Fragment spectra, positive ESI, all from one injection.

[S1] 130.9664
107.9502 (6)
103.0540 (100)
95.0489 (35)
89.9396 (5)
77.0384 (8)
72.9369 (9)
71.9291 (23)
Reads as inorganic or metal-containing ion. This scan alone may not settle the call. Eluted at 9.0 min.

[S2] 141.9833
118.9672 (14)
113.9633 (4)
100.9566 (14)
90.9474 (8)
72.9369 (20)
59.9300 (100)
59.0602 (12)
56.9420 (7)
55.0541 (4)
Reads as inorganic or metal-containing ion. Eluted at 9.0 min.

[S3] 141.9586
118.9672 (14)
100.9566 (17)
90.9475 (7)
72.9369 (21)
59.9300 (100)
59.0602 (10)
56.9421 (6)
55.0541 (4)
Reads as inorganic or metal-containing ion. Eluted at 9.0 min.

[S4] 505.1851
321.1145 (8)
319.0979 (7)
307.0968 (7) C19H15O4+ (C10H14O4 lost)
295.0981 (17)
294.0891 (9)
293.0803 (9) C18H13O4+
281.0807 (9) C17H13O4+
277.0872 (12)
271.0590 (8) C15H11O5+
269.0810 (10) C16H13O4+
265.0863 (17) C17H13O3+
255.0659 (27)
253.0866 (8)
251.0711 (7)
249.0913 (9) C17H13O2+
237.0912 (7) C16H13O2+
199.0754 (8) C13H11O2+
187.0746 (11) C12H11O2+
175.0756 (23) C11H11O2+
173.0599 (24) C11H9O2+
167.0710 (8)
163.0381 (9) C9H7O3+
161.0597 (21) C10H9O2+
159.0439 (7) C10H7O2+
157.0650 (8) C11H9O+
149.0597 (91) C9H9O2+
148.0521 (14) C9H8O2+•
147.0440 (51) C9H7O2+
145.0646 (16) C10H9O+
139.0389 (7) C7H7O3+
137.0596 (8) C8H9O2+
137.0235 (8) C7H5O3+
131.0491 (73) C9H7O+
123.0439 (100) C7H7O2+
103.0540 (27) C8H7+
81.0696 (16) C6H9+
Ion formula probably C29H29O8+. Eluted at 8.9 min.

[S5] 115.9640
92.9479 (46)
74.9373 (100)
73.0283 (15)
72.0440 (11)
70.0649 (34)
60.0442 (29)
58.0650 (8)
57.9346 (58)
Likely nickel adduct ion: NiC2H4NO+. Eluted at 9.1 min.

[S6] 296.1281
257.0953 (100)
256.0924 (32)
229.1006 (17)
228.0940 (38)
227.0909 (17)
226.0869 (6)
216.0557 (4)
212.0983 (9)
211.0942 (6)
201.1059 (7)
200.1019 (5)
Ion formula C18H18NO3+; adduct and structure open. This scan alone may not settle the call. Much of the strong signal is not assigned to this ion. Eluted at 9.0 min.

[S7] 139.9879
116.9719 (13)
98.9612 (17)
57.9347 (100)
Reads as inorganic or metal-containing ion. Eluted at 8.9 min.

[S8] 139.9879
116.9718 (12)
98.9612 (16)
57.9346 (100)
Reads as inorganic or metal-containing ion. Eluted at 9.0 min.

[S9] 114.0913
114.0919 (100) C6H12NO+ precursor
104.9543 (3)
97.0652 (8) C6H9O+ (NH3 lost)
96.0812 (32) C6H10N+ (H2O lost)
95.0496 (6)
90.9481 (38)
86.0970 (5) C5H12N+ (CO lost)
86.0604 (10) C4H8NO+ (C2H4 lost)
79.0545 (82) C6H7+ (H2O + NH3 lost)
72.9374 (85)
72.0811 (11) C4H10N+ (C2H2O lost)
70.0654 (7) C4H8N+ (C2H4O lost)
69.0701 (50) C5H9+ (CH3NO lost)
69.0335 (4) C4H5O+ (C2H7N lost)
68.0497 (14) C4H6N+ (C2H6O lost)
67.0545 (15) C5H7+ (CH5NO lost)
63.9277 (5)
58.0653 (21) C3H8N+ (C3H4O lost)
56.0497 (6) C3H6N+ (C3H6O lost)
55.0544 (35) C4H7+ (C2H5NO lost)
55.0181 (13) C3H3O+ (C3H9N lost)
Ion C6H12NO+, likely [M+H]+ of C6H11NO; structure open. Eluted at 9.0 min.
Chance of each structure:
  Caprolactam, OC1=NCCCCC1 as [M+H]+: 0.12
  Aminocaproic acid, NCCCCCC(=O)O as [M+H-H2O]+: 0.04
  Leucine, CC(C)CC(N)C(=O)O as [M+H-H2O]+: 0.04
  3-iminohexan-2-one, CCCC(=N)C(C)=O as [M+H]+: 0.03
  something else: 0.77

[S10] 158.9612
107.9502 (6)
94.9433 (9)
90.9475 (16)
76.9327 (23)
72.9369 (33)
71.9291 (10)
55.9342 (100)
Reads as inorganic or metal-containing ion. Eluted at 9.0 min.

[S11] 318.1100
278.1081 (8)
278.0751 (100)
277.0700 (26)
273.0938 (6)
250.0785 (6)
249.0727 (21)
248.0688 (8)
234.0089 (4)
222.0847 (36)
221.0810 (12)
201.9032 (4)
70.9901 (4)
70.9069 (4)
Ion formula C18H17NNaO3+; adduct and structure open. Another ion of the same compound would help confirm this. Much of the strong signal is not assigned to this ion. Eluted at 9.0 min.

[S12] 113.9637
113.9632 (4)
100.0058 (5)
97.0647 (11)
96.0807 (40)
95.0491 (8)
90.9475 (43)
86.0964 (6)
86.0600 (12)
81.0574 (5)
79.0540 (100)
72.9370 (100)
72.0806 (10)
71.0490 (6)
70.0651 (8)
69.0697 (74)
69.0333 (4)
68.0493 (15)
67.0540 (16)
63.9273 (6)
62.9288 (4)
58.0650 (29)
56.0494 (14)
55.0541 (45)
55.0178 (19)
No confident formula. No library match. Eluted at 8.9 min.

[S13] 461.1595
295.0973 (29)
255.0656 (32) C15H11O4+
249.0916 (24)
243.0659 (19)
239.1071 (21) C16H15O2+
237.0915 (29) C16H13O2+
235.0759 (17)
229.0865 (22)
227.0706 (29) C14H11O3+
226.0630 (18)
225.0551 (22) C14H9O3+
221.0965 (34) C16H13O+
219.0807 (21) C16H11O+
215.0706 (19) C13H11O3+
211.0757 (23) C14H11O2+
209.0964 (27) C15H13O+
199.0754 (53) C13H11O2+
198.0675 (19) C13H10O2+•
197.0598 (24) C13H9O2+
193.1013 (19) C15H13+
185.0598 (24) C12H9O2+
177.0548 (30) C10H9O3+
175.0755 (20) C11H11O2+
175.0391 (20) C10H7O3+
173.0599 (32) C11H9O2+
163.0754 (27) C10H11O2+
161.0597 (64) C10H9O2+
149.0597 (36) C9H9O2+
148.0518 (18) C9H8O2+•
147.0440 (36) C9H7O2+
145.0648 (41) C10H9O+
133.0647 (47) C9H9O+
132.0569 (37) C9H8O+•
131.0490 (100) C9H7O+
123.0439 (36) C7H7O2+
103.0540 (49) C8H7+
Ion formula probably C27H25O7+. Eluted at 8.9 min.

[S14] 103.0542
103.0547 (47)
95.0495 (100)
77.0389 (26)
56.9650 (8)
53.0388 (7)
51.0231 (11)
Ion formula C8H7+; adduct and structure open. Much of the strong signal is not assigned to this ion. Eluted at 9.1 min.

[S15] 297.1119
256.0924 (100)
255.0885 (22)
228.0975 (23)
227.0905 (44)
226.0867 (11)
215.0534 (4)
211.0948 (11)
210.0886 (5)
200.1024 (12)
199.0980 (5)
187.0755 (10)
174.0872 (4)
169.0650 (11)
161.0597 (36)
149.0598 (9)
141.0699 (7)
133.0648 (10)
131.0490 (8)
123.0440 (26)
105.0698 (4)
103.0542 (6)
Ion formula C18H17O4+; adduct and structure open. This scan alone may not settle the call. Much of the strong signal is not assigned to this ion. Eluted at 9.1 min.

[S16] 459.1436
307.0973 (12)
295.0966 (16) C18H15O4+ (C9H8O3 lost)
293.0829 (11)
289.0867 (15)
277.0875 (9)
275.0712 (10)
267.0657 (8)
265.0867 (17)
263.0692 (7) C17H11O3+ (C10H12O4 lost)
249.0913 (11) C17H13O2+
247.0768 (7)
237.0914 (11) C16H13O2+
231.0818 (7)
223.0759 (6) C15H11O2+
219.0804 (11) C16H11O+
217.0855 (6) C13H13O3+
211.0766 (7)
191.0861 (8) C15H11+
187.0752 (7) C12H11O2+
185.0598 (7) C12H9O2+
177.0916 (16) C11H13O2+
175.0755 (17) C11H11O2+
175.0382 (6) C10H7O3+
173.0599 (12) C11H9O2+
161.0597 (23) C10H9O2+
151.0749 (6) C9H11O2+
149.0595 (17) C9H9O2+
147.0442 (29) C9H7O2+
145.0647 (24) C10H9O+
143.0494 (9) C10H7O+
137.0597 (12) C8H9O2+
131.0488 (20) C9H7O+
123.0439 (100) C7H7O2+
117.0694 (8) C9H9+
91.0540 (6) C7H7+
74.0960 (6)
Ion C27H23O7+, likely [M+H]+ of C27H22O7; structure open. Eluted at 8.9 min.

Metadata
Sample origin: Piper
Instrument: Orbitrap ID-X
Preparation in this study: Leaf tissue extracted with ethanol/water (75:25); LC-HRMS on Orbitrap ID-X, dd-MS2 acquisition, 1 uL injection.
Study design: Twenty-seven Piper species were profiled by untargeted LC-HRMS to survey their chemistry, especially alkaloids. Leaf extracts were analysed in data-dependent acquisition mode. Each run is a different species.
Material: leaf
Extract: ethanol/water 75:25
Method: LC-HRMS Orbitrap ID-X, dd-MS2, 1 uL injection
Project: Piper Plants LC-HRMS Screening
